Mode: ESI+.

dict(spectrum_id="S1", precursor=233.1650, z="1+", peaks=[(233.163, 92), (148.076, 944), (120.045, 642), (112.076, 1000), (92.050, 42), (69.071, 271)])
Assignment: Ion C14H21N2O+, likely [M+H]+ of C14H20N2O; structure open. Elutes at 8.9 min.
Candidates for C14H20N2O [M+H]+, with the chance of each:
- N-ethyl-N-phenylpiperidine-1-carboxamide, CCN(C(=O)N1CCCCC1)c1ccccc1, p=0.45
- none of these, p=0.55
Peaks:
- 233.163 C14H21N2O+ (precursor)
- 148.076 C9H10NO+
- 120.045 C7H6NO+
- 112.076 C6H10NO+
- 92.050 C6H6N+
- 69.071 C5H9+

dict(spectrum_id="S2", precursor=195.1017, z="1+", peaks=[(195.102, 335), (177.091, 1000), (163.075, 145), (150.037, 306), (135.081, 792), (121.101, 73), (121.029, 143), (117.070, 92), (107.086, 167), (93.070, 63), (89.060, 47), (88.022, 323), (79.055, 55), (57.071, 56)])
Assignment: Ion C11H15O3+, likely [M+H]+ of C11H14O3; structure open. Elutes at 8.9 min.
Peaks:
- 195.102 C11H15O3+ (precursor)
- 177.091 C11H13O2+
- 163.075 C10H11O2+
- 135.081 C9H11O+
- 121.101 C9H13+
- 121.029 C7H5O2+
- 117.070 C9H9+
- 107.086 C8H11+
- 93.070 C7H9+
- 79.055 C6H7+
- 57.071 C4H9+

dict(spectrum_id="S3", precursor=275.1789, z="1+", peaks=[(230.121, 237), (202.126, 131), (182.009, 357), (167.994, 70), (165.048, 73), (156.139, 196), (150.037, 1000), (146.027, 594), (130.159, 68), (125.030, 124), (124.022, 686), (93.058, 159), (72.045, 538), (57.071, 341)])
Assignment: Neutral losses: C2H7N to 230.121. Formula candidates: C13H27N2O2S+ (71% of fragment height). If right, neutral C13H26N2O2S, [M+H]+. Assuming C13H27N2O2S+: assigned ions: 230.121 C11H20NO2S+, 202.126 C10H20NOS+, 156.139 C9H18NO+, 150.037 C8H8NS+, 146.027 C5H8NO2S+, 130.159 C8H20N+, 124.022 C6H6NS+, 72.045 C3H6NO+, 57.071 C4H9+. Elutes at 8.7 min.

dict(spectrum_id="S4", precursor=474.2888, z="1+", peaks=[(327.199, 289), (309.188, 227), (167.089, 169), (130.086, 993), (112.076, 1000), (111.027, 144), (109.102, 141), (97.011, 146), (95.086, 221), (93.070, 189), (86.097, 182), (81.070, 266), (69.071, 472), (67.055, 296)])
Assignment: By mass alone: 130.086 C6H12NO2+, 112.076 C6H10NO+, 109.102 C8H13+, 95.086 C7H11+, 93.070 C7H9+, 86.097 C5H12N+, 81.070 C6H9+, 69.071 C5H9+, 67.055 C5H7+. Formula candidates: C24H44NO6S+ (86% of fragment height). Elutes at 8.8 min.

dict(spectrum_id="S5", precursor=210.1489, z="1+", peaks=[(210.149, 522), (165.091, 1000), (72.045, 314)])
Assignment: Ion C12H20NO2+, likely [M+H]+ of C12H19NO2; structure open. Elutes at 8.6 min.
Peaks:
- 210.149 C12H20NO2+ (precursor)
- 165.091 C10H13O2+
- 72.045 C3H6NO+

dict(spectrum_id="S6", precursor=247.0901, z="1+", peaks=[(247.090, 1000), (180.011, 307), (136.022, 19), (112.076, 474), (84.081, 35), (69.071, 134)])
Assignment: [M+H]+ of C13H14N2OS; best candidate, uncertain: 1,3-benzothiazol-2-yl(piperidin-1-yl)methanone, O=C(c1nc2ccccc2s1)N1CCCCC1. Elutes at 8.8 min.
Candidates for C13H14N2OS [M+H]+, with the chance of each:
- 1,3-benzothiazol-2-yl(piperidin-1-yl)methanone, O=C(c1nc2ccccc2s1)N1CCCCC1, p=0.66
- none of these, p=0.34
Peaks:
- 247.090 C13H15N2OS+ (precursor)
- 136.022 C7H6NS+
- 112.076 C6H10NO+
- 84.081 C5H10N+
- 69.071 C5H9+

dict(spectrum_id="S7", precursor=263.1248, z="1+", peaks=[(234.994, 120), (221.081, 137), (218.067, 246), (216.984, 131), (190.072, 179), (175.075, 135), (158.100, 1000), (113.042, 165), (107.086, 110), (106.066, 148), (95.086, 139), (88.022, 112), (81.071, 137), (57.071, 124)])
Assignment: Best ion formula, uncertain: C13H20NaO4+. Another ion of the same compound would help confirm this. Much of the strong signal is not assigned to this ion. Elutes at 8.7 min.

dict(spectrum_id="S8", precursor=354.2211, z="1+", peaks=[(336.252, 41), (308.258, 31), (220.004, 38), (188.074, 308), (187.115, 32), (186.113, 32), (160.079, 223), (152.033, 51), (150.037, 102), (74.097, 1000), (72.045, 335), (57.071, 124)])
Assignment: By mass alone: 74.097 C4H12N+, 72.045 C3H6NO+. Elutes at 8.8 min.

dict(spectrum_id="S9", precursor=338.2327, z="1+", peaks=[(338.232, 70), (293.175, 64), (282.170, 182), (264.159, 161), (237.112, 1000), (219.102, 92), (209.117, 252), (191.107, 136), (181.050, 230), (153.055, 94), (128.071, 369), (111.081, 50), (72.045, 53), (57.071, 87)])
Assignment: Ion C19H32NO4+, likely [M+H]+ of C19H31NO4; structure open. Elutes at 8.8 min.
Peaks:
- 338.232 C19H32NO4+ (precursor)
- 282.170 C15H24NO4+
- 264.159 C15H22NO3+
- 237.112 C13H17O4+
- 209.117 C12H17O3+
- 191.107 C12H15O2+
- 181.050 C9H9O4+
- 153.055 C8H9O3+
- 128.071 C6H10NO2+
- 111.081 C7H11O+
- 72.045 C3H6NO+
- 57.071 C4H9+

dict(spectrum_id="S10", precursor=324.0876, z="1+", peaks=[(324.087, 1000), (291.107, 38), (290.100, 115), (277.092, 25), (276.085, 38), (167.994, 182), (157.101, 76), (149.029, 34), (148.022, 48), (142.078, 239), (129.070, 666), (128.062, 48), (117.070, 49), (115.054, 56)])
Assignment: Ion C19H18NS2+, likely [M+H]+ of C19H17NS2; structure open. Elutes at 8.9 min.
Peaks:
- 324.087 C19H18NS2+ (precursor)
- 290.100 C19H16NS+
- 276.085 C18H14NS+
- 167.994 C7H6NS2+
- 157.101 C12H13+
- 148.022 C8H6NS+
- 142.078 C11H10+•
- 129.070 C10H9+
- 117.070 C9H9+
- 115.054 C9H7+

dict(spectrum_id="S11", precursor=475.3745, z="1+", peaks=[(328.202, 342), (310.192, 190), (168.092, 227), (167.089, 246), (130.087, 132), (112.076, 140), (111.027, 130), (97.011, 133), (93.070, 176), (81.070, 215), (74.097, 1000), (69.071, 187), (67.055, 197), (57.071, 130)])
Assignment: By mass alone: 130.087 C6H12NO2+, 112.076 C6H10NO+, 93.070 C7H9+, 81.070 C6H9+, 74.097 C4H12N+, 69.071 C5H9+, 67.055 C5H7+. Elutes at 8.8 min.

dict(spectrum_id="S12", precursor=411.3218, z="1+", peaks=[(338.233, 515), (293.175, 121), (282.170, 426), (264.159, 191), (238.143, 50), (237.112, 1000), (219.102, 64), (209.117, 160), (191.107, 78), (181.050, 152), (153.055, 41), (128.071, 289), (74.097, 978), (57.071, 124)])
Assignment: Formula candidates: C23H43N2O4+ (67% of fragment height). If right, neutral C23H42N2O4, [M+H]+. Assuming C23H43N2O4+: assigned ions: 338.233 C19H32NO4+, 282.170 C15H24NO4+, 219.102 C13H15O3+, 209.117 C12H17O3+, 191.107 C12H15O2+, 181.050 C9H9O4+, 153.055 C8H9O3+, 128.071 C6H10NO2+, 74.097 C4H12N+, 57.071 C4H9+. Elutes at 8.9 min.

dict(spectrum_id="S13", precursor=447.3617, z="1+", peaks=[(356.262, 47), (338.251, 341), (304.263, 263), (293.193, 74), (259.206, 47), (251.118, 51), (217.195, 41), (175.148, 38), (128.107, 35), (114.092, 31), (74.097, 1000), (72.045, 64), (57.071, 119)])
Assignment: By mass alone: 74.097 C4H12N+, 72.045 C3H6NO+. Elutes at 8.7 min.

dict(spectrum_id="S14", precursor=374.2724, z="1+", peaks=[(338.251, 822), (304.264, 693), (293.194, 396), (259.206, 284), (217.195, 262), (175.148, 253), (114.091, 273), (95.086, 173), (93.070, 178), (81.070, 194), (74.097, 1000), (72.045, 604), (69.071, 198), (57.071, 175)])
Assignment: Best ion formula, uncertain: C20H40NO3S+. Elutes at 8.7 min.
Peaks:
- 304.264 C20H34NO+
- 293.194 C18H29OS+
- 259.206 C18H27O+
- 175.148 C13H19+
- 114.091 C6H12NO+
- 95.086 C7H11+
- 93.070 C7H9+
- 81.070 C6H9+
- 74.097 C4H12N+
- 72.045 C3H6NO+
- 69.071 C5H9+
- 57.071 C4H9+

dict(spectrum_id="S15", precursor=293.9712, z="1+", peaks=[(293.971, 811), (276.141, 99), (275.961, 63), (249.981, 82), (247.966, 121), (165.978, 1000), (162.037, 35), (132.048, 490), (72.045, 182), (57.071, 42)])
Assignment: Neutral losses: CH2O2 to 247.966. By mass alone: 72.045 C3H6NO+. Elutes at 8.6 min.

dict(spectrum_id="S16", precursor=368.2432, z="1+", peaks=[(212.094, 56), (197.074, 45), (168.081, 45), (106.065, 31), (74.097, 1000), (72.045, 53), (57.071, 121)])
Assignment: Best ion formula, uncertain: C20H34NO5+. Elutes at 8.6 min.
Peaks:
- 168.081 C12H10N+
- 74.097 C4H12N+
- 72.045 C3H6NO+
- 57.071 C4H9+

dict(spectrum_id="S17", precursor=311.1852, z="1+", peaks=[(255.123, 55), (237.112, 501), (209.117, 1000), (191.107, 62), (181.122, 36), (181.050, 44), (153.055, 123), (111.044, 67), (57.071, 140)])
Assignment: Ion C17H27O5+, likely [M+H]+ of C17H26O5; structure open. Elutes at 8.6 min.
Peaks:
- 255.123 C13H19O5+
- 237.112 C13H17O4+
- 209.117 C12H17O3+
- 191.107 C12H15O2+
- 181.050 C9H9O4+
- 153.055 C8H9O3+
- 111.044 C6H7O2+
- 57.071 C4H9+

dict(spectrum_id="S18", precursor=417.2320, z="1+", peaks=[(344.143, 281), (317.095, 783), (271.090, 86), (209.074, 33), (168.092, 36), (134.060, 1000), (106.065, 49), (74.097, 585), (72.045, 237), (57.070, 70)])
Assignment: By mass alone: 134.060 C8H8NO+, 74.097 C4H12N+, 72.045 C3H6NO+, 57.070 C4H9+. Elutes at 8.6 min.

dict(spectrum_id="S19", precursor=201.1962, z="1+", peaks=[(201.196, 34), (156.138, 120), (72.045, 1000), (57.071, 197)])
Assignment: Likely 1,1-dibutyl-3,3-dimethylurea, CCCCN(CCCC)C(=O)N(C)C (C11H24N2O, [M+H]+). Class: Organic carbonic acids and derivatives. Elutes at 8.9 min.
Candidates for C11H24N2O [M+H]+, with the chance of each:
- 1,1-dibutyl-3,3-dimethylurea, CCCCN(CCCC)C(=O)N(C)C, p=0.77
- none of these, p=0.23
Peaks:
- 201.196 C11H25N2O+ (precursor)
- 156.138 C9H18NO+
- 72.045 C3H6NO+
- 57.071 C4H9+

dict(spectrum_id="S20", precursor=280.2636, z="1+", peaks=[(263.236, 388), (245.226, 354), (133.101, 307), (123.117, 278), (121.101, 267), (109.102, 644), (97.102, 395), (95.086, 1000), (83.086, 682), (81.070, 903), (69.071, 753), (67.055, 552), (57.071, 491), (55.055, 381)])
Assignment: Composition C18H34NO+; not identified further. Class: Fatty Acyls. Elutes at 8.8 min.
Peaks:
- 245.226 C18H29+
- 133.101 C10H13+
- 123.117 C9H15+
- 121.101 C9H13+
- 109.102 C8H13+
- 97.102 C7H13+
- 95.086 C7H11+
- 83.086 C6H11+
- 81.070 C6H9+
- 69.071 C5H9+
- 67.055 C5H7+
- 57.071 C4H9+
- 55.055 C4H7+

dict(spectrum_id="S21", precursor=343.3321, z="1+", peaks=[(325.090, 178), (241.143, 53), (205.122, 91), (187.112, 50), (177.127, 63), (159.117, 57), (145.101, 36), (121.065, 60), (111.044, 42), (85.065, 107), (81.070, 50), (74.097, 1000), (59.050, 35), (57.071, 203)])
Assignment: By mass alone: 121.065 C8H9O+, 85.065 C5H9O+, 81.070 C6H9+, 74.097 C4H12N+. Formula candidates: C20H43N2O2+ (65% of fragment height). Elutes at 8.8 min.

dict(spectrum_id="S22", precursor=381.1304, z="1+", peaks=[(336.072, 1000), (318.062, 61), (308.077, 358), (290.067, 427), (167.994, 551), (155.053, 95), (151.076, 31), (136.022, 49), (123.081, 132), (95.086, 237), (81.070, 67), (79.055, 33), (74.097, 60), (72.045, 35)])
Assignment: Neutral losses: C3H9NO2 to 290.067. By mass alone: 123.081 C8H11O+, 95.086 C7H11+, 81.070 C6H9+, 74.097 C4H12N+. Formula candidates: C17H21N2O8+ (87% of fragment height). Elutes at 8.7 min.

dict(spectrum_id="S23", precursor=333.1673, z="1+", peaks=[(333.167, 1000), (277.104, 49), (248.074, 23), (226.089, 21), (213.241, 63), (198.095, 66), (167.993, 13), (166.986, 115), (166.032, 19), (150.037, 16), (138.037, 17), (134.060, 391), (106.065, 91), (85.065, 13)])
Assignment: Composition C17H26NaO5+; not identified further. Another ion of the same compound would help confirm this. Elutes at 8.6 min.

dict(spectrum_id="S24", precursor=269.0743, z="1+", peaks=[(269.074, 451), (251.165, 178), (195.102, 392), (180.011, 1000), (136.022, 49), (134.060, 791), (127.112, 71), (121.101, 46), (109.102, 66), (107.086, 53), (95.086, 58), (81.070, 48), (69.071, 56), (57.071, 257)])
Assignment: By mass alone: 69.071 C5H9+. Elutes at 8.7 min.

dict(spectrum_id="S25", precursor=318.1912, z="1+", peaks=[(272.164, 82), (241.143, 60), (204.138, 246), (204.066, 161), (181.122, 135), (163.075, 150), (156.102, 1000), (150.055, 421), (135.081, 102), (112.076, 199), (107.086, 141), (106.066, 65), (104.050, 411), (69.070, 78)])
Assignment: Best ion formula, uncertain: C15H28NO6+. Elutes at 8.9 min.
Peaks:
- 204.138 C13H18NO+
- 181.122 C11H17O2+
- 163.075 C10H11O2+
- 156.102 C8H14NO2+
- 150.055 C8H8NO2+
- 135.081 C9H11O+
- 107.086 C8H11+
- 69.070 C5H9+

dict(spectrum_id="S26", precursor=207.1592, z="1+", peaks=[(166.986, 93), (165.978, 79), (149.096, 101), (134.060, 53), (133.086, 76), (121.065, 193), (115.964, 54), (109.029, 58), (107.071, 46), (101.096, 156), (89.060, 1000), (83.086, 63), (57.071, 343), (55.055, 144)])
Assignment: [M+H]+ of C10H22O4; probably Triethylene glycol monobutyl ether, CCCCOCCOCCOCCO or a near isomer. Class: Organooxygen compounds. Elutes at 8.6 min.
Candidates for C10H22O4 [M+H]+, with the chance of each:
- Triethylene glycol monobutyl ether, CCCCOCCOCCOCCO, p=0.43
- none of these, p=0.57
Peaks:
- 133.086 C6H13O3+
- 107.071 C4H11O3+
- 101.096 C6H13O+
- 89.060 C4H9O2+
- 83.086 C6H11+
- 57.071 C4H9+
- 55.055 C4H7+

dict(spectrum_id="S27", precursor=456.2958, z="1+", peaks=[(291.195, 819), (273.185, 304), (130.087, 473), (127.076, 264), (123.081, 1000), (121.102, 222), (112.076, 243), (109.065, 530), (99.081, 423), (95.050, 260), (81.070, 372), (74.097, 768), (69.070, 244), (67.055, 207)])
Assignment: Best ion formula, uncertain: C24H42NO7+. Elutes at 8.6 min.
Peaks:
- 291.195 C18H27O3+
- 130.087 C6H12NO2+
- 127.076 C7H11O2+
- 123.081 C8H11O+
- 121.102 C9H13+
- 112.076 C6H10NO+
- 109.065 C7H9O+
- 99.081 C6H11O+
- 95.050 C6H7O+
- 81.070 C6H9+
- 74.097 C4H12N+
- 69.070 C5H9+
- 67.055 C5H7+

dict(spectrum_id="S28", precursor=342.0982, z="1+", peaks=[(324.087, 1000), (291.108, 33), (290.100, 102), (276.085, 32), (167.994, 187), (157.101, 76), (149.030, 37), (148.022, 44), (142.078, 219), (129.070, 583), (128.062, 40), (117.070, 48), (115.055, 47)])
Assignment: Composition C19H20NOS2+; not identified further. Another ion of the same compound would help confirm this. Elutes at 8.9 min.
Peaks:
- 290.100 C19H16NS+
- 167.994 C7H6NS2+
- 157.101 C12H13+
- 148.022 C8H6NS+
- 142.078 C11H10+•
- 129.070 C10H9+
- 117.070 C9H9+
- 115.055 C9H7+

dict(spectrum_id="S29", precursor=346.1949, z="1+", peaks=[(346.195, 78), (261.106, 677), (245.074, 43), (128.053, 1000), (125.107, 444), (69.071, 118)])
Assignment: Ion C19H28N3OS+, likely [M+H]+ of C19H27N3OS; structure open. Elutes at 8.9 min.
Candidates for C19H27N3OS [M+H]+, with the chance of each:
- CN(C(=S)N1CCCCC1)c1ccc(C(=O)N2CCCCC2)cc1 (in silico), p=0.17
- none of these, p=0.83
Peaks:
- 346.195 C19H28N3OS+ (precursor)
- 261.106 C14H17N2OS+
- 245.074 C13H13N2OS+
- 128.053 C6H10NS+
- 125.107 C7H13N2+
- 69.071 C5H9+

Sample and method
Instrument: Q Exactive HF
Preparation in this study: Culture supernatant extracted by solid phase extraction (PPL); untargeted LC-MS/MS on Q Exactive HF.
Material: culture supernatant
Extract: solid phase extraction (PPL)
Title: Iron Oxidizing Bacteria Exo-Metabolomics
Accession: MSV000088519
